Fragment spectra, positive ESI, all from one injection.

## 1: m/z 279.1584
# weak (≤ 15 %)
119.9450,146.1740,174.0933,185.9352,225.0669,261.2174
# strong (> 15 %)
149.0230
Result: C16H23O4+; most likely C16H22O4 as [M+H]+. No structure assigned. Likely class: Benzene and substituted derivatives. Estimated probability 0.70. Retention 4.9 min.
Chance of each structure for C16H22O4 [M+H]+: 29% Dibutyl phthalate, CCCCOC(=O)c1ccccc1C(=O)OCCCC; 7% Diisobutyl phthalate, CC(C)COC(=O)c1ccccc1C(=O)OCC(C)C; 5% Octyl hydrogen phthalate, CCCCCCCCOC(=O)c1ccccc1C(=O)O; 59% none of these
Assigned peaks: 149.0230 C8H5O3+

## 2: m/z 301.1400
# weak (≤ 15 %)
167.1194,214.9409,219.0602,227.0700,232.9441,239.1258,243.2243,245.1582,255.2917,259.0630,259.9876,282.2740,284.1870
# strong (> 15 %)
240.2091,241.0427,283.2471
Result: The ion is C16H22NaO4+. Another ion of the same compound would help confirm this. Retention 5.0 min.

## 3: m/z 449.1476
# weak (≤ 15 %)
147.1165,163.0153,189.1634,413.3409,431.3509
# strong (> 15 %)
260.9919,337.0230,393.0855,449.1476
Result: Ranked ion formulas (unconfirmed): C19H31O8P2+, score 0.36; C24H27NaO5P+, score 0.11. Losses from the precursor: C4H8 to 393.0855. Fragments with one fitting formula: 147.1165 C11H15+. Retention 5.0 min.

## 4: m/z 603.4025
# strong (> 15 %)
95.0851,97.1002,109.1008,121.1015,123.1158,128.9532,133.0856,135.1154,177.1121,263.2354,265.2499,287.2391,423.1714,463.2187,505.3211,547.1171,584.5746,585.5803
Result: Fragments with one fitting formula: 133.0856 C6H13O3+, 121.1015 C9H13+, 109.1008 C8H13+, 95.0851 C7H11+. Possible markers: 133.0856 (polyethylene glycol unit). Retention 5.0 min.

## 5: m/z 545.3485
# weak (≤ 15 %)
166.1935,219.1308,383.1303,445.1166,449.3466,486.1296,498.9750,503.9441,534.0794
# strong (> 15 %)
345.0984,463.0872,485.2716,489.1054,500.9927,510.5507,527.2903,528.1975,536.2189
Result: Ion formula probably C31H50N2O4P+. Another ion of the same compound would help confirm this. Much of the strong signal is not assigned to this ion. Retention 5.2 min.

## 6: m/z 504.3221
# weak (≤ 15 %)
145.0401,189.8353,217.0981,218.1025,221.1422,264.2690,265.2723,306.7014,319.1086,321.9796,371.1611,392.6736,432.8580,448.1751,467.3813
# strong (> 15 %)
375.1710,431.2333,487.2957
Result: Ion formula probably C29H47NO4P+. Estimated probability 0.59. Retention 5.2 min.
Chance of each structure for C29H43O4P [M+NH4]+: 47% CC(C)(C)c1cc2c(c(C(C)(C)C)c1)OP(=O)(O)Oc1c(cc(C(C)(C)C)cc1C(C)(C)C)C2; 53% none of these
Assigned peaks: 487.2957 C29H44O4P+ (loss of NH3); 431.2333 C25H36O4P+ (loss of C4H11N); 375.1710 C21H28O4P+; 319.1086 C17H20O4P+

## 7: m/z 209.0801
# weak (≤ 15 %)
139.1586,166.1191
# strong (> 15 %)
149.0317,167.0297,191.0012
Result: Ion formula probably C11H13O4+. Much of the strong signal is not assigned to this ion. Retention 5.2 min.

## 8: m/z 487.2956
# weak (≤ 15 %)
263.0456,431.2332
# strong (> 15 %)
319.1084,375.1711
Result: Tentatively CC(C)(C)c1cc2c(c(C(C)(C)C)c1)OP(=O)(O)Oc1c(cc(C(C)(C)C)cc1C(C)(C)C)C2 (C29H43O4P, [M+H]+). Estimated probability 0.54. Retention 5.2 min.
Chance of each structure for C29H43O4P [M+H]+: 54% CC(C)(C)c1cc2c(c(C(C)(C)C)c1)OP(=O)(O)Oc1c(cc(C(C)(C)C)cc1C(C)(C)C)C2; 4% CC(C)(C)c1ccc2c(C(C)(C)C)c1Cc1c(C(C)(C)C)ccc(c1C(C)(C)C)OP(=O)(O)O2; 4% COP1(=O)Oc2c(cc(C(C)(C)C)cc2C(C)(C)C)-c2cc(C(C)(C)C)cc(C(C)(C)C)c2O1; 4% CC(C)(C)c1cc2c(c(C(C)(C)C)c1)Cc1c(cc(C(C)(C)C)cc1C(C)(C)C)OP(=O)(O)O2; 34% none of these
Assigned peaks: 431.2332 C25H36O4P+ (loss of C4H8); 375.1711 C21H28O4P+; 319.1084 C17H20O4P+

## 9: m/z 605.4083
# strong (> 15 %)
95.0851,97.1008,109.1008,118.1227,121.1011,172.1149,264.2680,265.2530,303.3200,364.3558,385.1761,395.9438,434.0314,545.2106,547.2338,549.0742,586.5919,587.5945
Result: Fragments with one fitting formula: 121.1011 C9H13+, 118.1227 C6H16NO+, 109.1008 C8H13+, 97.1008 C7H13+, 95.0851 C7H11+. Retention 5.5 min.

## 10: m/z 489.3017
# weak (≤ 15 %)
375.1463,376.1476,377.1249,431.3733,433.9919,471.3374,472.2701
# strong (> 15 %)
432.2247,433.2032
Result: Ion formula probably C29H44O4P+. The selected precursor is its M+2 isotope peak. Retention 6.0 min.

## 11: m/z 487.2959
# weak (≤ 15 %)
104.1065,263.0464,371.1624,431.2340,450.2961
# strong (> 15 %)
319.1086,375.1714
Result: Tentatively CC(C)(C)c1cc2c(c(C(C)(C)C)c1)OP(=O)(O)Oc1c(cc(C(C)(C)C)cc1C(C)(C)C)C2 (C29H43O4P, [M+H]+). Likely class: Organic phosphoric acids and derivatives. Estimated probability 0.53. Retention 6.2 min.
Chance of each structure for C29H43O4P [M+H]+: 53% CC(C)(C)c1cc2c(c(C(C)(C)C)c1)OP(=O)(O)Oc1c(cc(C(C)(C)C)cc1C(C)(C)C)C2; 4% CC(C)(C)c1ccc2c(C(C)(C)C)c1Cc1c(C(C)(C)C)ccc(c1C(C)(C)C)OP(=O)(O)O2; 4% COP1(=O)Oc2c(cc(C(C)(C)C)cc2C(C)(C)C)-c2cc(C(C)(C)C)cc(C(C)(C)C)c2O1; 4% CC(C)(C)c1cc2c(c(C(C)(C)C)c1)Cc1c(cc(C(C)(C)C)cc1C(C)(C)C)OP(=O)(O)O2; 35% none of these
Assigned peaks: 431.2340 C25H36O4P+ (loss of C4H8); 375.1714 C21H28O4P+; 319.1086 C17H20O4P+

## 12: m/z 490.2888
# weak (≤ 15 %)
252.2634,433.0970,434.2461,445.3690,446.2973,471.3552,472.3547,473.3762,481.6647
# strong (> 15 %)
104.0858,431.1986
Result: The ion is C22H46NNaO7P+. A better scan would help confirm this. Much of the strong signal is not assigned to this ion. Retention 6.3 min.

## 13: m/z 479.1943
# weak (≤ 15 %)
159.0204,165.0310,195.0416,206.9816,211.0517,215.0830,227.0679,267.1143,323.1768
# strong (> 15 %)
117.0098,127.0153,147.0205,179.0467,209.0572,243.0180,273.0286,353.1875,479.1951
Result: C21H37O8P2+; most likely C21H36O8P2 as [M+H]+. No structure assigned. Estimated probability 0.81. Retention 6.4 min.
Chance of each structure for C21H36O8P2 [M+H]+: 13% COP(=O)(OC)OCC1(CO)COP(Oc2ccc(C(C)(C)C)cc2C(C)(C)C)OC1 (in silico); 87% none of these
Assigned peaks: 479.1951 C21H37O8P2+ precursor; 353.1875 C19H30O4P+; 323.1768 C18H28O3P+; 273.0286 C7H15O7P2+; 243.0180 C6H13O6P2+; 211.0517 C10H12O3P+; 209.0572 C7H14O5P+; 206.9816 C2H9O7P2+; 195.0416 C6H12O5P+; 179.0467 C6H12O4P+; 165.0310 C5H10O4P+; 147.0205 C5H8O3P+; 127.0153 C2H8O4P+

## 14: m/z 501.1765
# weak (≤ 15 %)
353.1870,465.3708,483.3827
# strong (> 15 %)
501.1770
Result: Ion formula probably C21H36NaO8P2+. Another ion of the same compound would help confirm this. Retention 6.4 min.

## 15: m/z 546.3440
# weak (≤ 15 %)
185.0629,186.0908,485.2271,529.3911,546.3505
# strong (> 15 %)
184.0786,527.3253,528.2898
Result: Ranked ion formulas (unconfirmed): C28H52NO7S+, score 0.58. If C28H52NO7S+: assigned ions: 185.0629 C9H13O2S+, 184.0786 C9H14NOS+. Retention 6.7 min.

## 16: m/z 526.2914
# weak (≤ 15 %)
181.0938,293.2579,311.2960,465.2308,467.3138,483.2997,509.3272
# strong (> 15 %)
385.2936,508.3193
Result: The ion is C27H45NO7P+. A better scan would help confirm this. Retention 6.7 min.

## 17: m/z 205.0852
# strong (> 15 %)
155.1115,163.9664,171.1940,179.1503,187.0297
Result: Ion formula probably C12H13O3+. Retention 6.7 min.

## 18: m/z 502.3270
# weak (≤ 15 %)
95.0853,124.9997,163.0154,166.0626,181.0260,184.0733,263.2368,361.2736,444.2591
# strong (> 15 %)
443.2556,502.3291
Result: Ion formula probably C26H49NO6P+. Estimated probability 0.88. Retention 6.8 min.
Assigned peaks: 502.3291 C26H49NO6P+ precursor; 443.2556 C23H40O6P+ (loss of C3H9N); 361.2736 C23H37O3+; 263.2368 C18H31O+; 184.0733 C5H15NO4P+; 181.0260 C5H10O5P+; 166.0626 C5H13NO3P+; 163.0154 C5H8O4P+; 124.9997 C2H6O4P+

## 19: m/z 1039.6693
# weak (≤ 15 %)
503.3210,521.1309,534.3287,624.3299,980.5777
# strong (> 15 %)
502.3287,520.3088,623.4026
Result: Ion formula probably C52H101N2O14P2+. A better scan would help confirm this. Much of the strong signal is not assigned to this ion. Retention 6.8 min.

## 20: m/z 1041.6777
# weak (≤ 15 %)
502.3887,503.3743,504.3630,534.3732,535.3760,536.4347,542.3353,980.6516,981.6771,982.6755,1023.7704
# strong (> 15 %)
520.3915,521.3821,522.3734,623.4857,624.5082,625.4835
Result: Ion formula probably C52H101N2O14P2+. The selected precursor is its M+2 isotope peak. Retention 6.9 min.

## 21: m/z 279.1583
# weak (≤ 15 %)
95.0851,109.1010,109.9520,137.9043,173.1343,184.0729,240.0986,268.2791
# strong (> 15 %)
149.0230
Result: Tentatively Dibutyl phthalate, CCCCOC(=O)c1ccccc1C(=O)OCCCC or a related isomer (C16H22O4, [M+H]+). Likely class: Benzene and substituted derivatives. Estimated probability 0.52. Retention 6.9 min.
Chance of each structure for C16H22O4 [M+H]+: 52% Dibutyl phthalate, CCCCOC(=O)c1ccccc1C(=O)OCCCC; 7% Diisobutyl phthalate, CC(C)COC(=O)c1ccccc1C(=O)OCC(C)C; 5% MEHP, CCCCC(CC)COC(=O)c1ccccc1C(=O)O; 36% none of these
Assigned peaks: 149.0230 C8H5O3+; 109.1010 C8H13+; 95.0851 C7H11+

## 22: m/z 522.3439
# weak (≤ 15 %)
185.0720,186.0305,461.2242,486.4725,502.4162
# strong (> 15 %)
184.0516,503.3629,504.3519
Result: Ion formula probably C26H51NO7P+. The selected precursor is its M+2 isotope peak. Retention 6.9 min.

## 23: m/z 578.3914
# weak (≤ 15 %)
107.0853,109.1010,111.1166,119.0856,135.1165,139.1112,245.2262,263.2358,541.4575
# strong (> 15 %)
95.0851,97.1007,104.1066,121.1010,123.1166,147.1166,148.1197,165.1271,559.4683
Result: Fragments with one fitting formula: 165.1271 C11H17O+, 147.1166 C11H15+, 139.1112 C9H15O+, 135.1165 C10H15+, 123.1166 C9H15+, 121.1010 C9H13+, 119.0856 C9H11+, 111.1166 C8H15+, 109.1010 C8H13+, 107.0853 C8H11+, 104.1066 C5H14NO+, 97.1007 C7H13+, 95.0851 C7H11+. Possible markers: 104.1066 (choline). Retention 6.9 min.

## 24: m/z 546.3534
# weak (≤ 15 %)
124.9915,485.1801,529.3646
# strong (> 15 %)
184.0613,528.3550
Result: Ion formula probably C28H53NO7P+. A better scan would help confirm this. Retention 7.0 min.

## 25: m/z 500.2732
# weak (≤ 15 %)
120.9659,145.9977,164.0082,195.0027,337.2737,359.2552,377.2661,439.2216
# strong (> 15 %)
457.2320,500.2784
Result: Tentatively the lipid LPE 18:2 (C23H44NO7P, [M+Na]+). Estimated probability 0.52. Retention 7.0 min.
Assigned peaks: 500.2784 C23H44NNaO7P+ precursor; 457.2320 C21H39NaO7P+ (loss of C2H5N); 439.2216 C21H37NaO6P+ (loss of C2H7NO)

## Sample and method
Species: Homo sapiens
MS platform: LTQ Velos ETD
Method: LC-MS/MS lipidomics positive mode
Clinical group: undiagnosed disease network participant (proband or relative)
Material: blood plasma
Title: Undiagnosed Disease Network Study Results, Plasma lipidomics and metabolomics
